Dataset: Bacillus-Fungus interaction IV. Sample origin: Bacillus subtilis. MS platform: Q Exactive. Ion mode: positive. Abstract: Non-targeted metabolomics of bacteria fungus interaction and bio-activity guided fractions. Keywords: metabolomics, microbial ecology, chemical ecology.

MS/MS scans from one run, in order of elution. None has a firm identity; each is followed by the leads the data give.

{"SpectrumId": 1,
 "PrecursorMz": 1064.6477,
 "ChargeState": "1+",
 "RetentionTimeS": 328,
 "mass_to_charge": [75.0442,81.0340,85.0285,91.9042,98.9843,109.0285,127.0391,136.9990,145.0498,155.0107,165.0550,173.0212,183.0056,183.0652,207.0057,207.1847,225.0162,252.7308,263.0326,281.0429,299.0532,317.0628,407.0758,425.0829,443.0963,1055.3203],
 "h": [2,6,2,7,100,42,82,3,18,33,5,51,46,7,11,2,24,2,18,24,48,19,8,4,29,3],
 "label": ["","C5H5O+","","","H4O4P+","C6H5O2+","C6H7O3+","","C6H9O4+","C3H8O5P+","C9H9O3+","C3H10O6P+","C4H8O6P+","C9H11O4+","C6H8O6P+","","C6H10O7P+","","C9H12O7P+","C9H14O8P+","C9H16O9P+","C9H18O10P+","","","C15H24O13P+",""]}
Best ion formula, uncertain: C50H99NO20P+. Another ion of the same compound would help confirm this.

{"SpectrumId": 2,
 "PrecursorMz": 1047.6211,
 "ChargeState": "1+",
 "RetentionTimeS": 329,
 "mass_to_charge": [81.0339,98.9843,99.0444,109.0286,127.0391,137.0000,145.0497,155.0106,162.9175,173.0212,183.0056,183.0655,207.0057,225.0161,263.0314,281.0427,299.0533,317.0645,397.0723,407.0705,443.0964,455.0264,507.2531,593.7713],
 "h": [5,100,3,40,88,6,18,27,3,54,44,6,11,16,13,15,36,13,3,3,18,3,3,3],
 "label": ["C5H5O+","H4O4P+","","C6H5O2+","C6H7O3+","C3H6O4P+","C6H9O4+","C3H8O5P+","","C3H10O6P+","C4H8O6P+","C9H11O4+","C6H8O6P+","C6H10O7P+","C9H12O7P+","C9H14O8P+","C9H16O9P+","C9H18O10P+","","","","","",""]}
Best ion formula, uncertain: C50H96O20P+.

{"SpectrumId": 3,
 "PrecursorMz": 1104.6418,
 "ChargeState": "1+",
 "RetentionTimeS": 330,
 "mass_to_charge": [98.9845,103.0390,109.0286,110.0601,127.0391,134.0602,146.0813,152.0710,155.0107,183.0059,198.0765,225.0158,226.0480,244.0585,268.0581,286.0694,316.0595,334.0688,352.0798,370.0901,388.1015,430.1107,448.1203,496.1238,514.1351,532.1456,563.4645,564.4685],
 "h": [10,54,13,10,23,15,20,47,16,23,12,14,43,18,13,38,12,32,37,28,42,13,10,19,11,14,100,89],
 "label": ["","C4H7O3+","C6H5O2+","C6H8NO+","C6H7O3+","C8H8NO+","C6H12NO3+","C8H10NO2+","","","C9H12NO4+","C11H6NaO4+","","","","","","","","","","","","","","","",""]}
Best ion formula, uncertain: C53H91N7NaO16+. Another ion of the same compound would help confirm this.

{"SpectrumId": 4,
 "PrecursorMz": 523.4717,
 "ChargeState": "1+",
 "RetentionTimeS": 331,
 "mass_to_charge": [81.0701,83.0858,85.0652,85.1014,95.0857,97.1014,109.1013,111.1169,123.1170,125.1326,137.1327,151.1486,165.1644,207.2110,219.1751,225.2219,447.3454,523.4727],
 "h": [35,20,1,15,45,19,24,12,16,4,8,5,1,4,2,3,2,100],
 "label": ["C6H9+","C6H11+","","C6H13+","C7H11+","C7H13+","C8H13+","C8H15+","C9H15+","C9H17+","C10H17+","C11H19+","","C15H27+","C15H23O+","C15H29O+","","C33H63O4+ (precursor)"]}
Best ion formula, uncertain: C33H63O4+.

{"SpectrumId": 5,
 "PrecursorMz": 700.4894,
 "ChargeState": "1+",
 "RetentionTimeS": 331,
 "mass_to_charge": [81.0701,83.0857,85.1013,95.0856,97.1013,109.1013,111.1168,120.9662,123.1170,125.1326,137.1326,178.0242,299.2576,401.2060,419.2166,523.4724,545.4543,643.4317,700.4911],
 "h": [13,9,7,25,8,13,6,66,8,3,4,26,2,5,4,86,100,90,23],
 "label": ["C6H9+","C6H11+","C6H13+","C7H11+","C7H13+","C8H13+","C8H15+","","C9H15+","","","C3H10NNaO4P+","","C18H35NaO6P+","","C33H63O4+ (C3H9NNaO4P lost)","C33H62NaO4+ (C3H10NO4P lost)","C33H65NaO8P+ (C3H7N lost)","C36H72NNaO8P+ (precursor)"]}
C36H72NNaO8P+; most likely C36H72NO8P as [M+Na]+. No structure assigned. Class: Glycerophospholipids.
Structure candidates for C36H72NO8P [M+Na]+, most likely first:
CCCCCCCCCCCCCCC(=O)OCC(COP(=O)(O)OCCNC)OC(=O)CCCCCCCCCCCCCC 0.30
CCCCCCCCCCCCCCC(=O)OCC(COP(=O)(O)OCCCN)OC(=O)CCCCCCCCCCCCCC 0.04
other 0.66

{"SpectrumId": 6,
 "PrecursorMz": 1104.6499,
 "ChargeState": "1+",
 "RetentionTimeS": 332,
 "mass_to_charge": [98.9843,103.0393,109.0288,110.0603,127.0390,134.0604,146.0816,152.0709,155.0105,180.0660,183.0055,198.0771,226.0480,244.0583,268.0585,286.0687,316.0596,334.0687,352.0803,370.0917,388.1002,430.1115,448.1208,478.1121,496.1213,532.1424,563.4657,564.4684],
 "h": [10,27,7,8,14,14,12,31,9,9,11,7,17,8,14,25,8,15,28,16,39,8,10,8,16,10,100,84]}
Small ions: 152.0709 C8H10NO2+, 146.0816 C6H12NO3+, 127.0390 C6H7O3+, 110.0603 C6H8NO+, 109.0288 C6H5O2+, 103.0393 C4H7O3+. No confident formula. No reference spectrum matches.

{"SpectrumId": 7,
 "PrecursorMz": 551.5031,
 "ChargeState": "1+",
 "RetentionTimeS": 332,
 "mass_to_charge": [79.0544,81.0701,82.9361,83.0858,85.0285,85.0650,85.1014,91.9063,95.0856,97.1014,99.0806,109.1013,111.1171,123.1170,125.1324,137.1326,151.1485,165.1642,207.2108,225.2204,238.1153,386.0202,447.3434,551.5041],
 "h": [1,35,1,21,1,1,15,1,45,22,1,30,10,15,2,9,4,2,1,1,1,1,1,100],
 "label": ["","C6H9+","","C6H11+","","","C6H13+","","C7H11+","C7H13+","","C8H13+","C8H15+","C9H15+","C9H17+","C10H17+","C11H19+","","","","","","","C35H67O4+ (precursor)"]}
Best ion formula, uncertain: C35H67O4+. Class: Glycerolipids.

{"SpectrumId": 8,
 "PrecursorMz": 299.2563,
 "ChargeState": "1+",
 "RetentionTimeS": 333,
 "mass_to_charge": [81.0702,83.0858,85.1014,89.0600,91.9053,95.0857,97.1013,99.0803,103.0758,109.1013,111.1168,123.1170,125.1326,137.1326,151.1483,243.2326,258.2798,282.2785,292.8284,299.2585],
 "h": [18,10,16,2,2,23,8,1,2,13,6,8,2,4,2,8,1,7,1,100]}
Small ions: 151.1483 C11H19+, 137.1326 C10H17+, 125.1326 C9H17+, 123.1170 C9H15+, 111.1168 C8H15+, 109.1013 C8H13+, 97.1013 C7H13+, 95.0857 C7H11+, 89.0600 C4H9O2+, 85.1014 C6H13+, 83.0858 C6H11+, 81.0702 C6H9+. No confident formula. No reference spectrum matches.

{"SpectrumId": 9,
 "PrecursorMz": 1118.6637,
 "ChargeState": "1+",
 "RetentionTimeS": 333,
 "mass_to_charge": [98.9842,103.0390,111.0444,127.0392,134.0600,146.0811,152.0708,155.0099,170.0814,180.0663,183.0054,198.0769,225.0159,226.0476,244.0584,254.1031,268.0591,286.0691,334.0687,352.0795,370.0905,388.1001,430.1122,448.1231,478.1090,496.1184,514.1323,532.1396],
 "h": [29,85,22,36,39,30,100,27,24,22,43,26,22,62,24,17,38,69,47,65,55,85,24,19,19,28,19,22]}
Small ions: 170.0814 C8H12NO3+, 152.0708 C8H10NO2+, 146.0811 C6H12NO3+, 127.0392 C6H7O3+, 111.0444 C6H7O2+, 103.0390 C4H7O3+. No confident formula. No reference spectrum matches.

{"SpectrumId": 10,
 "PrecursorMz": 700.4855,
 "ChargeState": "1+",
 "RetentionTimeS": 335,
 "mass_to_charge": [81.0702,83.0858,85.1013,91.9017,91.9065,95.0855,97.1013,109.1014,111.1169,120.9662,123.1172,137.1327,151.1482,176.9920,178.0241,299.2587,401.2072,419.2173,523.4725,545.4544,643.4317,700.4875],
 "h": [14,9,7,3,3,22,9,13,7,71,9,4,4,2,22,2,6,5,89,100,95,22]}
Small ions: 123.1172 C9H15+, 111.1169 C8H15+, 109.1014 C8H13+, 97.1013 C7H13+, 95.0855 C7H11+, 85.1013 C6H13+, 83.0858 C6H11+, 81.0702 C6H9+. No confident formula. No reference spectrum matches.

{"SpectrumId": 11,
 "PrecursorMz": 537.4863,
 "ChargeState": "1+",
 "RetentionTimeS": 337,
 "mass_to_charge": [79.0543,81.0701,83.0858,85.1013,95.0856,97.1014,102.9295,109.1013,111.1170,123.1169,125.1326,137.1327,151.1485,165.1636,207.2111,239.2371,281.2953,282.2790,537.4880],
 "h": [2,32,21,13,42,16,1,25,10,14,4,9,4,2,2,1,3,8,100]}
Small ions: 151.1485 C11H19+, 137.1327 C10H17+, 125.1326 C9H17+, 123.1169 C9H15+, 111.1170 C8H15+, 109.1013 C8H13+, 97.1014 C7H13+, 95.0856 C7H11+, 85.1013 C6H13+, 83.0858 C6H11+, 81.0701 C6H9+. No confident formula. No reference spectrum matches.

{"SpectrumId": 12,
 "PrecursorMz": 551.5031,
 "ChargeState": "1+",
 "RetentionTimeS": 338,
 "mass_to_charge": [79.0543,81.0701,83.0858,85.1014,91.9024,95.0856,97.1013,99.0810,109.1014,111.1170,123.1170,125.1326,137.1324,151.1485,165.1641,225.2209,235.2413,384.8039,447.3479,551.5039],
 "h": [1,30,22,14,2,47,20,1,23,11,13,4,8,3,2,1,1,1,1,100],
 "label": ["","C6H9+","C6H11+","C6H13+","","C7H11+","C7H13+","","C8H13+","C8H15+","C9H15+","C9H17+","C10H17+","C11H19+","","","","","","C35H67O4+ (precursor)"]}
Best ion formula, uncertain: C35H67O4+. Class: Glycerolipids.

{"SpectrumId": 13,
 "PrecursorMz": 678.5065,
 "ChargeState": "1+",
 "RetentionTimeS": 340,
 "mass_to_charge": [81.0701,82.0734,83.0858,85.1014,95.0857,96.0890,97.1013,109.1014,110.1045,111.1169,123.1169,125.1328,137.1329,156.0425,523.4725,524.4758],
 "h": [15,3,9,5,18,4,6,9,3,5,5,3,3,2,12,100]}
Composition C36H73NO8P+; not identified further.

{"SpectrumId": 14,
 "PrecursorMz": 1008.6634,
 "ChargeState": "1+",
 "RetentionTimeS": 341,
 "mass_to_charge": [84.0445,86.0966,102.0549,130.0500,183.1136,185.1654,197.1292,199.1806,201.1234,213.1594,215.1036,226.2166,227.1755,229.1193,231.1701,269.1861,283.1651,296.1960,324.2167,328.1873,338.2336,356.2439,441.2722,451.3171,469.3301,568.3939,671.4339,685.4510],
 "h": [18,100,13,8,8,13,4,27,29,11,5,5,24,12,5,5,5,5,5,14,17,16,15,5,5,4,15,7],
 "label": ["C4H6NO+","C5H12N+","C4H8NO2+","C5H8NO3+","C9H15N2O2+","C10H21N2O+","C10H17N2O2+","C11H23N2O+","C9H17N2O3+","C11H21N2O2+","","C14H28NO+","C12H23N2O2+","","C11H23N2O3+","C14H25N2O3+","C14H23N2O4+","","C18H30NO4+","C15H26N3O5+","","","C21H37N4O6+","","C26H41N6O2+","","",""]}
C51H90N7O13+; most likely C51H89N7O13 as [M+H]+. No structure assigned. Class: Peptidomimetics.
Structure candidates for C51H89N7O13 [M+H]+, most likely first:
CC(C)CCCCCCCCC1CC(=O)NC(CCC(=O)O)C(=O)NC(CC(C)C)C(=O)NC(CC(C)C)C(=O)NC(C(C)C)C(=O)NC(CC(=O)O)C(=O)NC(CC(C)C)C(=O)NC(C(C)C)C(=O)O1 0.27
CCCCCCCCCCCC1CC(=O)NC(CCC(=O)O)C(=O)NC(CC(C)C)C(=O)NC(CC(C)C)C(=O)NC(C(C)C)C(=O)NC(CC(=O)O)C(=O)NC(CC(C)C)C(=O)NC(C(C)C)C(=O)O1 (in silico) 0.05
CCC(C)CCCCCCCC1CC(=O)NC(CCC(=O)O)C(=O)NC(CC(C)C)C(=O)NC(CC(C)C)C(=O)NC(C(C)C)C(=O)NC(CC(=O)O)C(=O)NC(CC(C)C)C(=O)NC(C(C)C)C(=O)O1 0.04
other 0.64

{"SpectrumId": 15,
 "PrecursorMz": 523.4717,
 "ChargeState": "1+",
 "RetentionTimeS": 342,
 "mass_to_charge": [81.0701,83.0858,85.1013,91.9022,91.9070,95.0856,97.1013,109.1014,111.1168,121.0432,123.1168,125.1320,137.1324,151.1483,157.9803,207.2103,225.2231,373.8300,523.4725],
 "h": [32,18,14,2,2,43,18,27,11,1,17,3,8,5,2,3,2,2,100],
 "label": ["C6H9+","C6H11+","C6H13+","","","C7H11+","C7H13+","C8H13+","C8H15+","","C9H15+","C9H17+","C10H17+","C11H19+","","C15H27+","","","C33H63O4+ (precursor)"]}
Best ion formula, uncertain: C33H63O4+.
